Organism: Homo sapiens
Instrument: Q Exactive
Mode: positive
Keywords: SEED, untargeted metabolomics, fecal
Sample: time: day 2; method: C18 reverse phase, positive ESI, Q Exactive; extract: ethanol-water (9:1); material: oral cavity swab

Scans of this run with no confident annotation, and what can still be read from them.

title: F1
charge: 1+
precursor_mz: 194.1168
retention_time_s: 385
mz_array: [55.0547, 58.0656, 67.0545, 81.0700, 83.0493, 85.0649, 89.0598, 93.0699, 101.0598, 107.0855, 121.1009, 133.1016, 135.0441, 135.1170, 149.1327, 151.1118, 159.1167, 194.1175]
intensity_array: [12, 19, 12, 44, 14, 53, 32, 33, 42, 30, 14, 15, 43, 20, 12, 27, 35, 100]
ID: Tentative composition C11H16NO2+. Estimated probability 0.75.
Peak assignments: m/z 194.1175 precursor | m/z 151.1118 C10H15O+ (loss of HNCO) | m/z 135.1170 C10H15+ (loss of CHNO2) | m/z 135.0441 C8H7O2+ (loss of C3H9N) | m/z 107.0855 C8H11+ (loss of C3H5NO2) | m/z 101.0598 C5H9O2+ (loss of C6H7N) | m/z 93.0699 C7H9+ | m/z 85.0649 C5H9O+ | m/z 83.0493 C5H7O+ | m/z 81.0700 C6H9+ | m/z 67.0545 C5H7+ | m/z 58.0656 C3H8N+ | m/z 55.0547 C4H7+

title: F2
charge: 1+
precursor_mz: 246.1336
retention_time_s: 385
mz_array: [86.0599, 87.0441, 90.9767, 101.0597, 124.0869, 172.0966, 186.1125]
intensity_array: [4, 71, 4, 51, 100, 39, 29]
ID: Likely formula C11H19NO5 ([M+H]+, ion C11H20NO5+). Class: Carboxylic acids and derivatives. Estimated probability 0.92.
Possible structures for C11H19NO5 [M+H]+ (probability): CCC(=O)OCCN(CCOC(C)=O)C(C)=O (in silico): 14% | CCC(=O)N(CCOC(C)=O)CCOC(C)=O (in silico): 5% | none of these: 81%
Peak assignments: m/z 186.1125 C9H16NO3+ (loss of C2H4O2) | m/z 172.0966 C8H14NO3+ (loss of C3H6O2) | m/z 101.0597 C5H9O2+ | m/z 87.0441 C4H7O2+ | m/z 86.0599 C4H8NO+

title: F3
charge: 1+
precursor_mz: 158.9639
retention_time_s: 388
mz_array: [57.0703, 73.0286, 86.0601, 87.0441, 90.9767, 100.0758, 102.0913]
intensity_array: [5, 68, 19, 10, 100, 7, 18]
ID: Not annotated.

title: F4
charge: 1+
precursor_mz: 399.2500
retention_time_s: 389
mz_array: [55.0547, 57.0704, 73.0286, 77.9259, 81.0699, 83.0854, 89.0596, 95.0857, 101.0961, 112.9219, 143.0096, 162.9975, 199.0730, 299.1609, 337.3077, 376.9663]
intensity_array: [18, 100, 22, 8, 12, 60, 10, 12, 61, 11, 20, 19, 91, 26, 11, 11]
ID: [M+H]+ of C18H39O7P, probably Tri(butoxyethyl)phosphate, CCCCOCCOP(=O)(OCCOCCCC)OCCOCCCC. Estimated probability 0.83.
Possible structures for C18H39O7P [M+H]+ (probability): Tri(butoxyethyl)phosphate, CCCCOCCOP(=O)(OCCOCCCC)OCCOCCCC: 83% | none of these: 17%
Peak assignments: m/z 299.1609 C12H28O6P+ (*OP(=O)(OCCOCCCC)OCCOCCCC) | m/z 199.0730 C6H16O5P+ | m/z 143.0096 C2H8O5P+ | m/z 101.0961 C6H13O+ (*CCOCCCC) | m/z 95.0857 C7H11+ | m/z 89.0596 C4H9O2+ | m/z 83.0854 C6H11+ | m/z 81.0699 C6H9+ | m/z 73.0286 C3H5O2+ | m/z 57.0704 C4H9+ (*CCCC) | m/z 55.0547 C4H7+

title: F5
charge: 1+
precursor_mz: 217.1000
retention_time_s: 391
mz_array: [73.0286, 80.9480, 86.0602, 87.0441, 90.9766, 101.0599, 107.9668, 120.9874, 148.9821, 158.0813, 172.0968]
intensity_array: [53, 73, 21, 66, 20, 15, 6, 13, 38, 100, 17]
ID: Fragments with one fitting formula: 87.0441 C4H7O2+, 86.0602 C4H8NO+, 73.0286 C3H5O2+.

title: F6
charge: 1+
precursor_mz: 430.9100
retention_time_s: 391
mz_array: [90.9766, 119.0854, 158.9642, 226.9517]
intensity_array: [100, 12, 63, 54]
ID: Likely inorganic or metal-containing ion. Estimated probability 0.80.

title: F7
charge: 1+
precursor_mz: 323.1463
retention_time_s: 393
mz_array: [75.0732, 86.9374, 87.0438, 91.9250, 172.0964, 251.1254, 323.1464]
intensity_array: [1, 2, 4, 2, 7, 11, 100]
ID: Tentative composition C15H24NaO6+. A better scan would help confirm this. Estimated probability 0.77.
Peak assignments: m/z 323.1464 precursor | m/z 251.1254 C12H20NaO4+ (loss of C3H4O2) | m/z 87.0438 C4H7O2+

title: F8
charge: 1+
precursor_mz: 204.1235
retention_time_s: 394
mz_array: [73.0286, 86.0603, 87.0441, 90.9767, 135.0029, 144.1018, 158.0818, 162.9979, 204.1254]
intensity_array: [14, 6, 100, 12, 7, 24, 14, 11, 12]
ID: Tentative composition C9H18NO4+. Estimated probability 0.74.
Peak assignments: m/z 204.1254 precursor | m/z 158.0818 C7H12NO3+ (loss of C2H6O) | m/z 144.1018 C7H14NO2+ (loss of C2H4O2) | m/z 87.0441 C4H7O2+ | m/z 86.0603 C4H8NO+ | m/z 73.0286 C3H5O2+
